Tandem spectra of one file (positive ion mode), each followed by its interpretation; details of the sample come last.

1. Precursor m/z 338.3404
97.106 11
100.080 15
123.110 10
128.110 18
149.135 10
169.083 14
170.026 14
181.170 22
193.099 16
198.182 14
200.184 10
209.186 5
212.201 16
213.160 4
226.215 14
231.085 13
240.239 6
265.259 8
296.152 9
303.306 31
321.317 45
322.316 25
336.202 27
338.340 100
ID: Likely formula C22H43NO ([M+H]+, ion C22H44NO+). Eluted at 8.3 min.

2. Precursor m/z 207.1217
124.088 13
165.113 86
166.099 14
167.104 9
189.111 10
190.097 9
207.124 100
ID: Likely formula C10H14N4O ([M+H]+, ion C10H15N4O+). Confidence 0.83. Eluted at 9.1 min.
Peak formulas, by exact mass: 165.113 C8H13N4+ (C2H2O lost); 190.097 C10H12N3O+ (NH3 lost); 207.124 precursor

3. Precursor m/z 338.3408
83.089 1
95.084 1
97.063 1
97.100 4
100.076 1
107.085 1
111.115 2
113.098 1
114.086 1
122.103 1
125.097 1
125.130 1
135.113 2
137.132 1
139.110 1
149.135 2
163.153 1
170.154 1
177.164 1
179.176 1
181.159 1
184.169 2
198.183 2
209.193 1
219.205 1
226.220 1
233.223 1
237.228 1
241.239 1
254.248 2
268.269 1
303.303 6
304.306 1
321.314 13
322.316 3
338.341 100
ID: Likely the lipid FA 22:1 amide (C22H43NO, [M+H]+). Confidence 0.74. Eluted at 8.3 min.
Peak formulas, by exact mass: 97.100 C7H13+; 100.076 C5H10NO+; 107.085 C8H11+; 125.097 C8H13O+; 137.132 C10H17+; 170.154 C10H20NO+ (C12H24 lost); 177.164 C13H21+ (C9H23NO lost); 181.159 C12H21O+ (C10H23N lost); 184.169 C11H22NO+ (C11H22 lost); 254.248 C16H32NO+ (C6H12 lost); 303.303 C22H39+ (H2O + NH3 lost); 321.314 C22H41O+ (NH3 lost); 338.341 precursor

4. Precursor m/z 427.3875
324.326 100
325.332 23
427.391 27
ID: [M+H]+ of C25H50N2O3; a weak lead is carboxymethyl-dimethyl-[3-(octadecanoylamino)propyl]azanium, CCCCCCCCCCCCCCCCCC(=O)NCCC[N+](C)(C)CC(=O)[O-] or something close to it. Confidence 0.69. Eluted at 6.4 min.
Structure candidates for C25H50N2O3 [M+H]+, most likely first: carboxymethyl-dimethyl-[3-(octadecanoylamino)propyl]azanium, CCCCCCCCCCCCCCCCCC(=O)NCCC[N+](C)(C)CC(=O)[O-]: 69%; CC(C)CCCCCCCCCCCCCCC(=O)NCCC[N+](C)(C)CC(=O)[O-]: 6%; other: 25%
Peak formulas, by exact mass: 324.326 C21H42NO+ (C4H9NO2 lost); 427.391 precursor

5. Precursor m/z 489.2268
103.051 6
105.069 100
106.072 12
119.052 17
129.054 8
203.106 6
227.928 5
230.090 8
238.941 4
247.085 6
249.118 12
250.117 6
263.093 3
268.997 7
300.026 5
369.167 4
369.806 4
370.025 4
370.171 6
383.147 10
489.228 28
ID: Best ion formula, uncertain: C30H33O6+. Another ion of the same compound would help confirm this. Confidence 0.87. Eluted at 6.9 min.
Peak formulas, by exact mass: 105.069 C8H9+; 129.054 C6H9O3+; 203.106 C13H15O2+; 369.167 C22H25O5+ (C8H8O lost); 383.147 C22H23O6+ (C8H10 lost); 489.228 precursor

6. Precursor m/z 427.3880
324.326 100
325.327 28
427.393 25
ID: [M+H]+ of C25H50N2O3; a weak lead is carboxymethyl-dimethyl-[3-(octadecanoylamino)propyl]azanium, CCCCCCCCCCCCCCCCCC(=O)NCCC[N+](C)(C)CC(=O)[O-] or something close to it. This scan alone may not settle the call. Confidence 0.55. Eluted at 6.4 min.
Structure candidates for C25H50N2O3 [M+H]+, most likely first: carboxymethyl-dimethyl-[3-(octadecanoylamino)propyl]azanium, CCCCCCCCCCCCCCCCCC(=O)NCCC[N+](C)(C)CC(=O)[O-]: 55%; CC(C)CCCCCCCCCCCCCCC(=O)NCCC[N+](C)(C)CC(=O)[O-]: 4%; other: 41%
Peak formulas, by exact mass: 324.326 C21H42NO+ (C4H9NO2 lost); 427.393 precursor

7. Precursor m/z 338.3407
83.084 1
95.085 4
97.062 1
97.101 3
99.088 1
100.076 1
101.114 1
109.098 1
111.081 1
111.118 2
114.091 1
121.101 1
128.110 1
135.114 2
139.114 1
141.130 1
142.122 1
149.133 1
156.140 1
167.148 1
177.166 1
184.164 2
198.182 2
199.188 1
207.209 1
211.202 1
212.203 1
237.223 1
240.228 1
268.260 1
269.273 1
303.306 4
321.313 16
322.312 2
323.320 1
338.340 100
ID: Likely the lipid FA 22:1 amide (C22H43NO, [M+H]+). Confidence 0.74. Eluted at 8.3 min.
Peak formulas, by exact mass: 95.085 C7H11+; 97.101 C7H13+; 100.076 C5H10NO+; 111.081 C7H11O+; 111.118 C8H15+; 114.091 C6H12NO+; 121.101 C9H13+; 142.122 C8H16NO+ (C14H28 lost); 149.133 C11H17+ (C11H27NO lost); 207.209 C15H27+ (C7H17NO lost); 237.223 C16H29O+ (C6H15N lost); 303.306 C22H39+ (H2O + NH3 lost); 321.313 C22H41O+ (NH3 lost); 322.312 C21H40NO+ (CH4 lost); 338.340 precursor

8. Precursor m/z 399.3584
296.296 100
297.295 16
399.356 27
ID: [M+H]+ of C23H46N2O3; probably pendecamaine, CCCCCCCCCCCCCCCC(=O)NCCC[N+](C)(C)CC(=O)[O-] or a near isomer. Likely class: Carboxylic acids and derivatives. Confidence 0.80. Eluted at 5.8 min.
Structure candidates for C23H46N2O3 [M+H]+, most likely first: pendecamaine, CCCCCCCCCCCCCCCC(=O)NCCC[N+](C)(C)CC(=O)[O-]: 80%; other: 20%
Peak formulas, by exact mass: 296.296 C19H38NO+ (C4H9NO2 lost); 399.356 precursor

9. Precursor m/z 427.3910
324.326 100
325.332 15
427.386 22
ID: [M+H]+ of C25H50N2O3; a weak lead is carboxymethyl-dimethyl-[3-(octadecanoylamino)propyl]azanium, CCCCCCCCCCCCCCCCCC(=O)NCCC[N+](C)(C)CC(=O)[O-] or something close to it. Confidence 0.69. Eluted at 6.4 min.
Structure candidates for C25H50N2O3 [M+H]+, most likely first: carboxymethyl-dimethyl-[3-(octadecanoylamino)propyl]azanium, CCCCCCCCCCCCCCCCCC(=O)NCCC[N+](C)(C)CC(=O)[O-]: 69%; CC(C)CCCCCCCCCCCCCCC(=O)NCCC[N+](C)(C)CC(=O)[O-]: 6%; other: 25%
Peak formulas, by exact mass: 324.326 C21H42NO+ (C4H9NO2 lost); 427.386 precursor

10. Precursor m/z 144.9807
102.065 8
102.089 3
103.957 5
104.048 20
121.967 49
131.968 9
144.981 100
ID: Reads as inorganic or metal-containing ion. Confidence 0.80. Eluted at 9.3 min.

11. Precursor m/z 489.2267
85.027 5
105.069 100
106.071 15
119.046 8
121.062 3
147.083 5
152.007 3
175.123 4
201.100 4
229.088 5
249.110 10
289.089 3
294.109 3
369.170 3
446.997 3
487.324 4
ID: Best ion formula, uncertain: C30H33O6+. Another ion of the same compound would help confirm this. Confidence 0.82. Eluted at 6.9 min.
Peak formulas, by exact mass: 85.027 C4H5O2+; 105.069 C8H9+; 249.110 C14H17O4+

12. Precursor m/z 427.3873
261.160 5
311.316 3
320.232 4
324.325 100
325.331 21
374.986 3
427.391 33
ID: [M+H]+ of C25H50N2O3; a weak lead is carboxymethyl-dimethyl-[3-(octadecanoylamino)propyl]azanium, CCCCCCCCCCCCCCCCCC(=O)NCCC[N+](C)(C)CC(=O)[O-] or something close to it. This scan alone may not settle the call. Confidence 0.55. Eluted at 6.4 min.
Structure candidates for C25H50N2O3 [M+H]+, most likely first: carboxymethyl-dimethyl-[3-(octadecanoylamino)propyl]azanium, CCCCCCCCCCCCCCCCCC(=O)NCCC[N+](C)(C)CC(=O)[O-]: 55%; CC(C)CCCCCCCCCCCCCCC(=O)NCCC[N+](C)(C)CC(=O)[O-]: 4%; other: 41%
Peak formulas, by exact mass: 324.325 C21H42NO+ (C4H9NO2 lost); 427.391 precursor

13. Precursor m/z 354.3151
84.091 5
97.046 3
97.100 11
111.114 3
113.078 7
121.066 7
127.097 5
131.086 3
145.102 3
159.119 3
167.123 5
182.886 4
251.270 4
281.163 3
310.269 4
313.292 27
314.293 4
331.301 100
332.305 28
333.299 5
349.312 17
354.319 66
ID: By mass alone: 121.066 C8H9O+, 97.100 C7H13+. No formula scored well. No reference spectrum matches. Eluted at 7.9 min.

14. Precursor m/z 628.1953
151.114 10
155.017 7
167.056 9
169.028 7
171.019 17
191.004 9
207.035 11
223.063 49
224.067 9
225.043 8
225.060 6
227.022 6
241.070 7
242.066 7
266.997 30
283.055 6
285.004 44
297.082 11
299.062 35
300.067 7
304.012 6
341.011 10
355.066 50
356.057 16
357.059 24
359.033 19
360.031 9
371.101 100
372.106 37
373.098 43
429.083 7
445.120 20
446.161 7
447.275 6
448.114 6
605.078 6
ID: Reads as siloxane background ion. This scan alone may not settle the call. Confidence 0.93. Eluted at 8.0 min.

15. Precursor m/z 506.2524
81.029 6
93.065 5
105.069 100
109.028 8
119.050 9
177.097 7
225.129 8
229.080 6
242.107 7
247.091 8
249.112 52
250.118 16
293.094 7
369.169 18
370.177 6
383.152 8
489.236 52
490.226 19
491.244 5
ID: Likely formula C30H32O6 ([M+NH4]+, ion C30H36NO6+). This scan alone may not settle the call. Confidence 0.86. Eluted at 6.9 min.
Structure candidates for C30H32O6 [M+NH4]+, most likely first: Cc1ccc(C2OCC(C3OC(c4ccc(C)cc4)OC4COC(c5ccc(C)cc5)OC43)O2)cc1: 18%; other: 82%
Peak formulas, by exact mass: 105.069 C8H9+; 109.028 C6H5O2+; 119.050 C8H7O+; 225.129 C16H17O+; 249.112 C14H17O4+; 369.169 C22H25O5+ (C8H11NO lost); 490.226 C29H32NO6+ (CH4 lost)

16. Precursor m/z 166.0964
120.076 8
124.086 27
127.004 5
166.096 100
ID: Likely formula C8H11N3O ([M+H]+, ion C8H12N3O+). This scan alone may not settle the call. Confidence 0.71. Eluted at 7.9 min.
Structure candidates for C8H11N3O [M+H]+, most likely first: N-(4,6-dimethylpyrimidin-2-yl)acetamide, CC(=O)Nc1nc(C)cc(C)n1: 15%; other: 85%
Peak formulas, by exact mass: 124.086 C6H10N3+ (C2H2O lost); 166.096 precursor

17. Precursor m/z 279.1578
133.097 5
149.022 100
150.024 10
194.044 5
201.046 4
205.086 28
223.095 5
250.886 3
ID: The ion is C16H23O4+. This scan alone may not settle the call. Much of the strong signal is not assigned to this ion. Eluted at 6.3 min.

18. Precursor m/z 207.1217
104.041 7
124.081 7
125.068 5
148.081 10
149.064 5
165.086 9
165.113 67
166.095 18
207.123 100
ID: Best ion formula, uncertain: C8H16N4NaO+. Another ion of the same compound would help confirm this. Confidence 0.78. Eluted at 9.0 min.
Peak formulas, by exact mass: 125.068 C4H10N2NaO+ (C4H6N2 lost); 165.113 C8H13N4+ (H3NaO lost); 166.095 C6H13N3NaO+ (C2H3N lost); 207.123 precursor

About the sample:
Acquired on: maXis
Run type: blank
Title: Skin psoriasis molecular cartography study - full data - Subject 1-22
Tags: Skin, Psoriasis
